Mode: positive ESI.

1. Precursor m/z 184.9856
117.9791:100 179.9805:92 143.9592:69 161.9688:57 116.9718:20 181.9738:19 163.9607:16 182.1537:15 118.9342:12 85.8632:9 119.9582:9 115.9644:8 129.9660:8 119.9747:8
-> Likely inorganic or metal-containing ion. Estimated probability 0.80. It comes off at 13.3 min.

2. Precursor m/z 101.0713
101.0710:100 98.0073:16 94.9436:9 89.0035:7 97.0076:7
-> Tentative composition C4H9N2O+. A better scan would help confirm this. It comes off at 12.8 min.

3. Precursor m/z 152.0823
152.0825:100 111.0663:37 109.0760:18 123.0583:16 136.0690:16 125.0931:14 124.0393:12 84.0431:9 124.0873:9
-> Tentative composition C7H10N3O+. A better scan would help confirm this. It comes off at 13.3 min.

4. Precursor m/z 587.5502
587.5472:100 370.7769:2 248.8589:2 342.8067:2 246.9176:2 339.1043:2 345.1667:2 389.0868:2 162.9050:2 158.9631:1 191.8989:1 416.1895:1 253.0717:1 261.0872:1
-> Ion formula C36H72N2NaO2+; adduct and structure open. This ion alone may not settle the call. It comes off at 13.1 min.

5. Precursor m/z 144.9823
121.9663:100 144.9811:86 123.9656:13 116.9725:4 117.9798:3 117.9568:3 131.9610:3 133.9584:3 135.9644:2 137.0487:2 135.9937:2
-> Likely inorganic or metal-containing ion. Estimated probability 0.80. It comes off at 12.7 min.

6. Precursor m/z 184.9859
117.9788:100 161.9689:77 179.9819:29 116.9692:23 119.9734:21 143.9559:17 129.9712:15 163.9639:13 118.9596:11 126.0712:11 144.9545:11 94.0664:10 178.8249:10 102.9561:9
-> Likely inorganic or metal-containing ion. Estimated probability 0.80. It comes off at 12.8 min.

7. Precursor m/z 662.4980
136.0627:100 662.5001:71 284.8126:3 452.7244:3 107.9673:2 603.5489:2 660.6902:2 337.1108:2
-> Ion C40H64N5O3+, likely [M+H]+ of C40H63N5O3; structure open. Estimated probability 0.75. It comes off at 12.9 min.
Annotated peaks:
- 136.0627: C5H6N5+
- 662.5001: C40H64N5O3+ precursor
Candidates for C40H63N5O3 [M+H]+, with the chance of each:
- adenosylhopane, CC(CCC1OC(n2cnc3c(N)ncnc32)C(O)C1O)C1CCC2(C)C1CCC1(C)C2CCC2C3(C)CCCC(C)(C)C3CCC21C, p=38%
- CC(CCC1OC(n2cnc3c(N)ncnc32)C(O)C1O)C1CC2CCC3(C)C(CCC4C5(C)CCCC(C)(C)C5CCC43C)C2(C)C1, p=19%
- something else, p=43%

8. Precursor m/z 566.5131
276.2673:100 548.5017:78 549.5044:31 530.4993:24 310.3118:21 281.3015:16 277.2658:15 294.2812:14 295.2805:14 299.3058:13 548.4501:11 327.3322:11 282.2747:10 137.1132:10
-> Tentative composition C35H68NO4+. Estimated probability 0.85. It comes off at 13.0 min.
Annotated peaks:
- 276.2673: C19H34N+
- 294.2812: C19H36NO+
- 310.3118: C20H40NO+
- 548.5017: C35H66NO3+ (loss of H2O)

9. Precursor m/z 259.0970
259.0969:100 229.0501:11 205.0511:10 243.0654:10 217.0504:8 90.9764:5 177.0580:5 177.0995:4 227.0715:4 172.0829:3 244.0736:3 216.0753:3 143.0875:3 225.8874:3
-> Ion formula C15H15O4+; adduct and structure open. It comes off at 13.1 min.

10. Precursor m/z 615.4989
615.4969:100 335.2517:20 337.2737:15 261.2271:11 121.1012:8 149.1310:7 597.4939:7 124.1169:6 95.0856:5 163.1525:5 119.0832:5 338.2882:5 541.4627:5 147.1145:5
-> Tentative composition C39H67O5+. It comes off at 12.5 min.

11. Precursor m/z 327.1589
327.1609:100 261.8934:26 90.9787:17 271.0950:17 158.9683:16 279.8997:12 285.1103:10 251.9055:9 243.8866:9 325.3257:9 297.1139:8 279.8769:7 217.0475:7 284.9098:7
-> Tentative composition C20H23O4+. It comes off at 12.9 min.

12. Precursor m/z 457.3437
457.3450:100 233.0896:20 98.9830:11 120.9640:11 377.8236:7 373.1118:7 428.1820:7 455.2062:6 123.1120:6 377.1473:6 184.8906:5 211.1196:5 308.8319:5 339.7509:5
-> [M+Na]+ of C24H51O4P; best candidate, uncertain: Tris(2-ethylhexyl)phosphate, CCCCC(CC)COP(=O)(OCC(CC)CCCC)OCC(CC)CCCC. It comes off at 12.4 min.

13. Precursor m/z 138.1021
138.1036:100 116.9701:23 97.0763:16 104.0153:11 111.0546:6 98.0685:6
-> Tentative composition C7H12N3+. It comes off at 13.4 min.

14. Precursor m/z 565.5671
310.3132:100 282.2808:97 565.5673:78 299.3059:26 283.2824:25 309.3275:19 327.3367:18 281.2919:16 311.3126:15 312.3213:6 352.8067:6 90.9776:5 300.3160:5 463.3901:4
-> Likely N-[2-(hexadecanoylamino)ethyl]octadecanamide, CCCCCCCCCCCCCCCCCC(=O)NCCNC(=O)CCCCCCCCCCCCCCC or a close isomer (C36H72N2O2, [M+H]+). Estimated probability 0.71. It comes off at 13.1 min.
Annotated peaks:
- 282.2808: C18H36NO+
- 299.3059: C18H39N2O+
- 309.3275: C20H41N2+
- 310.3132: C20H40NO+
- 327.3367: C20H43N2O+
- 565.5673: C36H73N2O2+ precursor
Candidates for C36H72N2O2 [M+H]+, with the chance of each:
- N-[2-(hexadecanoylamino)ethyl]octadecanamide, CCCCCCCCCCCCCCCCCC(=O)NCCNC(=O)CCCCCCCCCCCCCCC, p=71%
- something else, p=29%

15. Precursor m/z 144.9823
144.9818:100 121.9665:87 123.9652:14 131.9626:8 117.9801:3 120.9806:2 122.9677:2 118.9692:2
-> Likely inorganic or metal-containing ion. Estimated probability 0.80. It comes off at 13.3 min.

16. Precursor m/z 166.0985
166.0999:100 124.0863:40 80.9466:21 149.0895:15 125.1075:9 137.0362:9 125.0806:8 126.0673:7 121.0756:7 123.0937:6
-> Mass differences fit HNCO to 123.0937. No formula scored well. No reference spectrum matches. It comes off at 13.4 min.

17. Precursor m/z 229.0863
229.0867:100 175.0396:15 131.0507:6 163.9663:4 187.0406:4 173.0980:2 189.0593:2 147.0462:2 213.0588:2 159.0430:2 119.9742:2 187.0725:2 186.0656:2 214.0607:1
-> Ion C14H13O3+, likely [M+H]+ of C14H12O3; structure open. Class: Coumarins and derivatives. Estimated probability 0.75. It comes off at 12.7 min.
Annotated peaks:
- 131.0507: C9H7O+ (loss of C5H6O2)
- 159.0430: C10H7O2+ (loss of C4H6O)
- 175.0396: C10H7O3+ (loss of C4H6)
- 187.0406: C11H7O3+ (loss of C3H6)
- 229.0867: C14H13O3+ precursor
Candidates, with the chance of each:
- angenomalin, C=C(C)C1Cc2c(ccc3ccc(=O)oc23)O1 as [M+H]+, p=14%
- Marmesin, CC(C)(O)C1Cc2cc3ccc(=O)oc3cc2O1 as [M+H-H2O]+, p=6%
- 2-prop-1-en-2-yl-2,3-dihydrofuro[2,3-g]chromen-6-one, C=C(C)C1Cc2cc3oc(=O)ccc3cc2O1 as [M+H]+, p=6%
- something else, p=74%

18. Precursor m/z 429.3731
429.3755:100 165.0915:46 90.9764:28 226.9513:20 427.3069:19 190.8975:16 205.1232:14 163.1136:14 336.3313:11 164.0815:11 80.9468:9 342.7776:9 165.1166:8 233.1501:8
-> Tentative composition C29H49O2+. It comes off at 13.4 min.

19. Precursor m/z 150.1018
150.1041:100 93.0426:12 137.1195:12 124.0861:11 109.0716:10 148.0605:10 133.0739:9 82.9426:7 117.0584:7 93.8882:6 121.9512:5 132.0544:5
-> Ion formula C8H12N3+; adduct and structure open. A better scan would help confirm this. It comes off at 13.1 min.

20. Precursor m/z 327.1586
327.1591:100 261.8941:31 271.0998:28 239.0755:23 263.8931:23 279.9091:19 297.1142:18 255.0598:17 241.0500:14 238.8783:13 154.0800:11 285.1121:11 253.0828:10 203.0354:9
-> Tentative composition C20H23O4+. Much of the strong signal is not assigned to this ion. It comes off at 12.4 min.

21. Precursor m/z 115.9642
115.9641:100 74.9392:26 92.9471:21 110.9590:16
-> Likely inorganic or metal-containing ion. Estimated probability 0.80. It comes off at 12.7 min.

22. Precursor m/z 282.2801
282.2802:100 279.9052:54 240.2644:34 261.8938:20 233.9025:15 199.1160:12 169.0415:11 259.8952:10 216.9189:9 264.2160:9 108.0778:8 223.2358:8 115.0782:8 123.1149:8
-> Tentative composition C18H36NO+. A better scan would help confirm this. It comes off at 13.2 min.

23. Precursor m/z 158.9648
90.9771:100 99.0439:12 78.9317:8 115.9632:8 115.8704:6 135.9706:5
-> Probably not a sample metabolite as such: salt cluster ion, C2H2O4Na3+. A better scan would help confirm this. Estimated probability 0.95. It comes off at 13.1 min.

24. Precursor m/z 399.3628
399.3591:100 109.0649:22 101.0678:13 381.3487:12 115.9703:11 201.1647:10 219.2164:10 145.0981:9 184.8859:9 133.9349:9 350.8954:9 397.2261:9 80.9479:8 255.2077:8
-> Tentative composition C28H47O+. It comes off at 13.2 min.

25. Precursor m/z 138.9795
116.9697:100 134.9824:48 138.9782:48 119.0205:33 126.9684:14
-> Likely inorganic or metal-containing ion. A better scan would help confirm this. Estimated probability 0.77. It comes off at 12.6 min.

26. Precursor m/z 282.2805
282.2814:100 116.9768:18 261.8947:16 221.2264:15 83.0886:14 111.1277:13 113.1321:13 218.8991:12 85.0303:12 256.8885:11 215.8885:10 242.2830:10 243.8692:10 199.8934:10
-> Tentative composition C18H36NO+. A better scan would help confirm this. It comes off at 12.6 min.

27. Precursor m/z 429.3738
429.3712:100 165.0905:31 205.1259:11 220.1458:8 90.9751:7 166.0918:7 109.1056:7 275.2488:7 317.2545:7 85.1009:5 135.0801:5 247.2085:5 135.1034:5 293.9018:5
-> Tentative composition C29H49O2+. It comes off at 12.6 min.

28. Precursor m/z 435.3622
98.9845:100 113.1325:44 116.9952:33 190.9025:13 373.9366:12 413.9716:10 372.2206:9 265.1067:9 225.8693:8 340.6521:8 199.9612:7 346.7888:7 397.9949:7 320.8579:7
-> Tentative composition C24H52O4P+. Class: Organic phosphoric acids and derivatives. Estimated probability 0.87. It comes off at 12.4 min.
Annotated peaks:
- 98.9845: H4O4P+
- 113.1325: C8H17+
Candidates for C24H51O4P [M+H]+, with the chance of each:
- Tris(2-ethylhexyl)phosphate, CCCCC(CC)COP(=O)(OCC(CC)CCCC)OCC(CC)CCCC, p=25%
- something else, p=75%

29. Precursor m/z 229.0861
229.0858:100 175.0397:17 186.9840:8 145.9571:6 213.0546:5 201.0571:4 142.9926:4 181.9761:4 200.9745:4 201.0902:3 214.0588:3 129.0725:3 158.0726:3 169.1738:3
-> Ion formula C14H13O3+; adduct and structure open. It comes off at 13.2 min.

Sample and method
Organism: Citrus sinensis
MS platform: maXis 4G
Preparation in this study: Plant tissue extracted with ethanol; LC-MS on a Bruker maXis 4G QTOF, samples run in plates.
Run details: genotype: rootstock: Swingle; material: Roots; hlb disease rating: 2; health: Unclassified; strain: Valencia
Dataset: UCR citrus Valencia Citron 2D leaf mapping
